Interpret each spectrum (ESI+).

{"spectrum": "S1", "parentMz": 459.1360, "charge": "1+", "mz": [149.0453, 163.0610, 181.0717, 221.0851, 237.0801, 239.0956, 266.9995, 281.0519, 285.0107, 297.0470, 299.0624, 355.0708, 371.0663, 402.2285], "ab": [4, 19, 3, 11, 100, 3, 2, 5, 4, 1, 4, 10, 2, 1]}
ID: Formula candidates: C17H31O10S2+ (score 0.15, explains 93%). Elutes at 12.1 min.

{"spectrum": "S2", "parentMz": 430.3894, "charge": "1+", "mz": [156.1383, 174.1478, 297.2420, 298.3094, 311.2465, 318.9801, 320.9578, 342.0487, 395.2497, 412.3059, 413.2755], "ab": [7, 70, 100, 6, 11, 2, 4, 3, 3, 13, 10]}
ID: Ion formula probably C25H52NO4+. Elutes at 12.1 min.

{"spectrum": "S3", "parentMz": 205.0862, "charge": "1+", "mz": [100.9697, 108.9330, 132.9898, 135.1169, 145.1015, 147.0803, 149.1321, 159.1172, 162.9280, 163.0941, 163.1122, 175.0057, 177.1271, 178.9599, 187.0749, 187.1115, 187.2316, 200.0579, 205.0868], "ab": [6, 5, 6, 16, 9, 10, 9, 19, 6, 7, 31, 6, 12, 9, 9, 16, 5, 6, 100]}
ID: Ion formula probably C12H13O3+. This scan alone may not settle the call. Elutes at 12.2 min.

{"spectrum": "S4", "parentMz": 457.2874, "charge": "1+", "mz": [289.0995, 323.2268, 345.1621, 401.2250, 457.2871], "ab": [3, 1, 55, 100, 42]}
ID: Ion C28H42O3P+, likely [M+H]+ of C28H41O3P; structure open. Elutes at 12.3 min.
Candidates for C28H41O3P [M+H]+, with the chance of each: CC(C)(C)c1cc(C(C)(C)C)c2op(O)oc3c(C(C)(C)C)cc(C(C)(C)C)cc3c2c1: 27%; other: 73%
Peaks: 457.2871: precursor; 401.2250: C24H34O3P+ loss of C4H8; 345.1621: C20H26O3P+ loss of C8H16

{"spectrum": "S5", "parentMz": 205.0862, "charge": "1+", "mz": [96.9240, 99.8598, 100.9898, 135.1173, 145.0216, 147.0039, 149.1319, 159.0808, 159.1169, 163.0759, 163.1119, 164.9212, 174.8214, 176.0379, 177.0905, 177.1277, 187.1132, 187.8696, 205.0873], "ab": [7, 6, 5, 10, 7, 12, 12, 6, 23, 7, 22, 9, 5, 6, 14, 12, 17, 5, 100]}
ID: Ion formula probably C12H13O3+. This scan alone may not settle the call. Elutes at 12.7 min.

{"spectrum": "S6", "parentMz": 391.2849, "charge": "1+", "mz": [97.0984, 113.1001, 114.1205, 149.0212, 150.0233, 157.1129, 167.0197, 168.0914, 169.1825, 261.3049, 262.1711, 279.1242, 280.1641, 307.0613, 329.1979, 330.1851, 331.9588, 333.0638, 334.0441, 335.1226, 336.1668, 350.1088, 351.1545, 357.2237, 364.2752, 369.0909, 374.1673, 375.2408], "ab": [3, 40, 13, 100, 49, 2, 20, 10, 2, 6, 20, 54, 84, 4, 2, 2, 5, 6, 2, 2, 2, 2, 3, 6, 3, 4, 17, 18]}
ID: Ion formula probably C24H39O4+. Some main peaks are unassigned, so the spectrum may be mixed. Elutes at 12.7 min.

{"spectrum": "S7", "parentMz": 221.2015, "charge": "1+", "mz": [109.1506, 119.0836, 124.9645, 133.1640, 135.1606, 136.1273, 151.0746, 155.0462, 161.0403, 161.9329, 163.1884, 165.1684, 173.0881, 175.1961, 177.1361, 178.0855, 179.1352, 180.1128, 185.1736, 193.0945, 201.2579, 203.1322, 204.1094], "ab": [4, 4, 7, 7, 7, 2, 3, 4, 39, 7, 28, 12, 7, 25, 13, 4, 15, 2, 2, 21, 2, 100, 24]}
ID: Ion formula probably C14H25N2+. This scan alone may not settle the call. Elutes at 12.8 min.

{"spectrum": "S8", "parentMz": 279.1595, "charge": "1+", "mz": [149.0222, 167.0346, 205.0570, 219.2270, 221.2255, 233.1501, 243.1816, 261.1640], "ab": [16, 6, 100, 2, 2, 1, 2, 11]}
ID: Composition C16H23O4+; not identified further. This scan alone may not settle the call. Some main peaks are unassigned, so the spectrum may be mixed. Elutes at 12.8 min.

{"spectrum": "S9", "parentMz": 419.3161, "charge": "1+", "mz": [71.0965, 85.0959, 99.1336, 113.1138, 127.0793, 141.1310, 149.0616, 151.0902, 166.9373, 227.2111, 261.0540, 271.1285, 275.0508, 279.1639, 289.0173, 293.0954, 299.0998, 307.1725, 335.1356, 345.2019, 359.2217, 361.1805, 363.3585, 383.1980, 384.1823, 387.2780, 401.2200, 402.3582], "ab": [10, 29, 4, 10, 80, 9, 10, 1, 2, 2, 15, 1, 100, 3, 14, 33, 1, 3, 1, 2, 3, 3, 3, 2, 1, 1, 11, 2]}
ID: Composition C26H43O4+; not identified further. This scan alone may not settle the call. Some main peaks are unassigned, so the spectrum may be mixed. Elutes at 13.1 min.

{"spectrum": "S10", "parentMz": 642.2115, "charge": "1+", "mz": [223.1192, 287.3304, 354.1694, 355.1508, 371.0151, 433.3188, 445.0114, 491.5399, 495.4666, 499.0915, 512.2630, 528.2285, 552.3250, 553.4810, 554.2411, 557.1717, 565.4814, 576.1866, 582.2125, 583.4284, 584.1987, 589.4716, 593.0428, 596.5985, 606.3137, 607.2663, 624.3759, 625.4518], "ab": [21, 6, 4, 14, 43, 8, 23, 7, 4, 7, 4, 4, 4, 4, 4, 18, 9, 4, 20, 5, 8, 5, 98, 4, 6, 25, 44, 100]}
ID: Reads as siloxane background ion. This scan alone may not settle the call. Elutes at 13.2 min.

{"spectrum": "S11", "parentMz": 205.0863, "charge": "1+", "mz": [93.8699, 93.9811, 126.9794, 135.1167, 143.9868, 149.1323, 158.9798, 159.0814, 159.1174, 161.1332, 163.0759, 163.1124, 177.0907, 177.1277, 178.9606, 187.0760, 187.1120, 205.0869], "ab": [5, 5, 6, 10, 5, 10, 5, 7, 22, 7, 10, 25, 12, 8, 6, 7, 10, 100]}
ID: Ion formula probably C12H13O3+. This scan alone may not settle the call. Elutes at 13.3 min.

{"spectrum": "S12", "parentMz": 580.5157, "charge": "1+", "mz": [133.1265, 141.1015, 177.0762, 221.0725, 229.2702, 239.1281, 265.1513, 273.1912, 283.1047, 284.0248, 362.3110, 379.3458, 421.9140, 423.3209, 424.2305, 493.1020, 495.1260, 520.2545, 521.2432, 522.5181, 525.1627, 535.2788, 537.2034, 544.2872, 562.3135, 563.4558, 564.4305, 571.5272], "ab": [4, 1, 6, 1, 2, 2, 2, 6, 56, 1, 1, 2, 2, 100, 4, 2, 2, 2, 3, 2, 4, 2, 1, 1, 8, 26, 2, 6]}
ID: Ion formula probably C32H70NO7+. This scan alone may not settle the call. Elutes at 13.3 min.

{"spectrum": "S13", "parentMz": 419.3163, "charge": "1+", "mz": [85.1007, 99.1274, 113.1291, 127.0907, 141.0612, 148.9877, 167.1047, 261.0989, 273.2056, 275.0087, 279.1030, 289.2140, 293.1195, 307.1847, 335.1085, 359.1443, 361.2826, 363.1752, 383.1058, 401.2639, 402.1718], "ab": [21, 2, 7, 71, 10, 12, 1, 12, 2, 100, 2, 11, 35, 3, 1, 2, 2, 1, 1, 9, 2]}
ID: Composition C26H43O4+; not identified further. This scan alone may not settle the call. Some main peaks are unassigned, so the spectrum may be mixed. Elutes at 13.5 min.

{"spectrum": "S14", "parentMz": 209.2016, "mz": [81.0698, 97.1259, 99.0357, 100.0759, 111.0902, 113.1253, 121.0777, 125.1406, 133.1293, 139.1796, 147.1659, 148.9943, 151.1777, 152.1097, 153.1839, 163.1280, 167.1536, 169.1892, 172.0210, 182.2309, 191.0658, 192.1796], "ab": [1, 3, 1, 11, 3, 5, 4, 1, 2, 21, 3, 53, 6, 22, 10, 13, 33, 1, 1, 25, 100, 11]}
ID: Neutral losses: C3H6 to 167.1536. Elutes at 13.5 min.

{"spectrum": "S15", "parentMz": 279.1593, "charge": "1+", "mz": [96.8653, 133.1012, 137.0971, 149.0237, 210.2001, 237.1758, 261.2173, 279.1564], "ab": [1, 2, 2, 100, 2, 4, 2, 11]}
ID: Tentatively Dibutyl phthalate, CCCCOC(=O)c1ccccc1C(=O)OCCCC or a related isomer (C16H22O4, [M+H]+). Class: Benzene and substituted derivatives. Elutes at 13.5 min.
Candidates for C16H22O4 [M+H]+, with the chance of each: Dibutyl phthalate, CCCCOC(=O)c1ccccc1C(=O)OCCCC: 51%; Diisobutyl phthalate, CC(C)COC(=O)c1ccccc1C(=O)OCC(C)C: 7%; MEHP, CCCCC(CC)COC(=O)c1ccccc1C(=O)O: 5%; other: 37%
Peaks: 279.1564: precursor; 149.0237: C8H5O3+ loss of C8H18O

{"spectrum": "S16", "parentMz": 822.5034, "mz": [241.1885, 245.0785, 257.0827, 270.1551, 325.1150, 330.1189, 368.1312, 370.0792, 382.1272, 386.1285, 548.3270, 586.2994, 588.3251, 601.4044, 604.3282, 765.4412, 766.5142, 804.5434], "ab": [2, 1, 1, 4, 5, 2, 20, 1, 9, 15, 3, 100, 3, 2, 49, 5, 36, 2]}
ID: Ion C48H69N3NaO7+, likely [M+Na]+ of C48H69N3O7; structure open. This scan alone may not settle the call. Elutes at 13.6 min.
Candidates for C48H69N3O7 [M+Na]+, with the chance of each: CC(C)(C)c1cc(Cn2c(=O)n(Cc3cc(C(C)(C)C)c(O)c(C(C)(C)C)c3)c(=O)n(Cc3cc(C(C)(C)C)c(O)c(C(C)(C)CO)c3)c2=O)cc(C(C)(C)C)c1O (in silico): 5%; CC(C)(C)c1cc(Cn2c(=O)n(Cc3cc(C(C)(C)C)c(O)c(C(C)(C)C)c3)c(=O)n(C(O)c3cc(C(C)(C)C)c(O)c(C(C)(C)C)c3)c2=O)cc(C(C)(C)C)c1O (in silico): 3%; CC(C)(C)c1cc(Cn2c(=O)n(Cc3cc(C(C)(C)C)c(O)c(C(C)(C)C)c3)c(=O)n(Cc3cc(C(C)(C)C)c(O)c(C(C)(C)C)c3O)c2=O)cc(C(C)(C)C)c1O (in silico): 3%; other: 89%
Peaks: 382.1272: C19H21NNaO6+; 368.1312: C27H16N2+•; 325.1150: C16H18N2NaO4+

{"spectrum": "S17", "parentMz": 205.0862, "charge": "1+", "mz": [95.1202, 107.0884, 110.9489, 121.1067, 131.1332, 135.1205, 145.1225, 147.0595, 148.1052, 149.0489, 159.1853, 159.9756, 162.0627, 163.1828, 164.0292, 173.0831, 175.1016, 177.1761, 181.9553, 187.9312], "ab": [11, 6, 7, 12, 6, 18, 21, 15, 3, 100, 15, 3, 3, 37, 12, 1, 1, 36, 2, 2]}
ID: Composition C12H13O3+; not identified further. This scan alone may not settle the call. Some main peaks are unassigned, so the spectrum may be mixed. Elutes at 13.6 min.

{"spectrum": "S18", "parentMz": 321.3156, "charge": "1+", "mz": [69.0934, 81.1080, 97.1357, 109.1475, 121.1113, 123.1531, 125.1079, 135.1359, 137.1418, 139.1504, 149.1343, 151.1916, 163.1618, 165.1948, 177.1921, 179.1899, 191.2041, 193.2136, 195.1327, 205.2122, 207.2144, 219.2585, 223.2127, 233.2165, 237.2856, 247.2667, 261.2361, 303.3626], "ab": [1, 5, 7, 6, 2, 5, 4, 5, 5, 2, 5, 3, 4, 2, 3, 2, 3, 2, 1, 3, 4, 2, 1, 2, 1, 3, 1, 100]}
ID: Composition C22H41O+; not identified further. This scan alone may not settle the call. Some main peaks are unassigned, so the spectrum may be mixed. Elutes at 13.7 min.

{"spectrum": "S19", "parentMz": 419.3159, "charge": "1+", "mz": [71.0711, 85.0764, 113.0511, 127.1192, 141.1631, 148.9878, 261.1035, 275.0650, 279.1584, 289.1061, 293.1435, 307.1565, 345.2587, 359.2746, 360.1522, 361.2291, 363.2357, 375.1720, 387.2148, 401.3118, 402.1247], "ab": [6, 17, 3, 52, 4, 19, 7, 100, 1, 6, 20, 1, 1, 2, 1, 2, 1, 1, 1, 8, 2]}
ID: Ion formula probably C26H43O4+. This scan alone may not settle the call. Some main peaks are unassigned, so the spectrum may be mixed. Elutes at 13.8 min.

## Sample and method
Source: Homo sapiens
Acquired on: LTQ Velos ETD
Method: lipidomics LC-MS/MS positive mode
Clinical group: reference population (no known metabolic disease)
Material: cerebrospinal fluid
Project: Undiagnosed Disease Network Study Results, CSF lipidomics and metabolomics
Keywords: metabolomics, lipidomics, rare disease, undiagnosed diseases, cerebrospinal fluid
